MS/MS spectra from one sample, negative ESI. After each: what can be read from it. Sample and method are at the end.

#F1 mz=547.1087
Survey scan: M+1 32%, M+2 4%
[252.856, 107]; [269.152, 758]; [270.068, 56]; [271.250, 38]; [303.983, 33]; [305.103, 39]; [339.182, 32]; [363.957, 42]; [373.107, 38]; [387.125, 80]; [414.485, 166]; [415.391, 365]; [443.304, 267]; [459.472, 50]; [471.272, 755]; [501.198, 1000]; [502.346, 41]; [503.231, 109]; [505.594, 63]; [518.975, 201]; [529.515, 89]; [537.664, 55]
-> Ion formula probably C25H23O14-. A better scan would help confirm this. Much of the strong signal is not assigned to this ion. Retention 51.5 min. CE 35.

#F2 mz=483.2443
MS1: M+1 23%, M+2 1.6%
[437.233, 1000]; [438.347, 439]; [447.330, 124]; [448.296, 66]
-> Ion formula probably C21H39O12-. Retention 51.5 min. CE 35.

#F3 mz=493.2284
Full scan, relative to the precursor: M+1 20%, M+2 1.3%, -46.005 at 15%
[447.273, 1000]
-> Ion formula probably C22H37O12-. A better scan would help confirm this. Much of the strong signal is not assigned to this ion. Retention 51.6 min. CE 35.

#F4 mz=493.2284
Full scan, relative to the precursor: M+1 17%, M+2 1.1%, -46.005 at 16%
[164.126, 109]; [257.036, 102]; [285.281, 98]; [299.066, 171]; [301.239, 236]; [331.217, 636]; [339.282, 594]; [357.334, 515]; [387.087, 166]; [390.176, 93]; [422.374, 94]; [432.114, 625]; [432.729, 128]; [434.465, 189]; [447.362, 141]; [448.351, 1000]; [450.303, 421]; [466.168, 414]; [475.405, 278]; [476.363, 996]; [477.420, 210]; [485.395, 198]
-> The ion is C22H37O12-. This ion alone may not settle the call. Much of the strong signal is not assigned to this ion. Retention 52.1 min. CE 35.

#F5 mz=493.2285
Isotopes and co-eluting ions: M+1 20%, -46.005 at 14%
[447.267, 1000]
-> The ion is C22H37O12-. This ion alone may not settle the call. Much of the strong signal is not assigned to this ion. Retention 52.1 min. CE 35.

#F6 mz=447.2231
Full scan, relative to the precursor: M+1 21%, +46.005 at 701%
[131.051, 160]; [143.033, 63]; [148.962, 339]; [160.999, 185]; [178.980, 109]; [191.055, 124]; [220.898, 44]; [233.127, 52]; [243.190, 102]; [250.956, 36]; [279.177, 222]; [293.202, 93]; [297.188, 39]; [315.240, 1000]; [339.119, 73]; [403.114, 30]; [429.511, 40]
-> Ion formula probably C21H35O10-. This ion alone may not settle the call. Much of the strong signal is not assigned to this ion. Retention 52.1 min. CE 35.

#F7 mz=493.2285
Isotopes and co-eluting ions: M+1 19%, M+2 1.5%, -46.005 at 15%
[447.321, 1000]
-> The ion is C22H37O12-. This ion alone may not settle the call. Much of the strong signal is not assigned to this ion. Retention 52.1 min. CE 35.

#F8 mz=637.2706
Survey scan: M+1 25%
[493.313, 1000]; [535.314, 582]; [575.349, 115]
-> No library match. Formula candidates: C36H40F3N2O3S- (score 0.20, explains 76%). Retention 52.2 min. CE 35.

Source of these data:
Listed for the study as a whole: Petroselinum crispum, blank sample
MS platform: LTQ-FT (Thermo Fisher Scientific)
Sample metadata: cultivar: Paramount; tissue: shoot; organism: Petroselinum crispum; treatment: cultivation shelf grown
Title: LC-MS analysis of parsley
Repository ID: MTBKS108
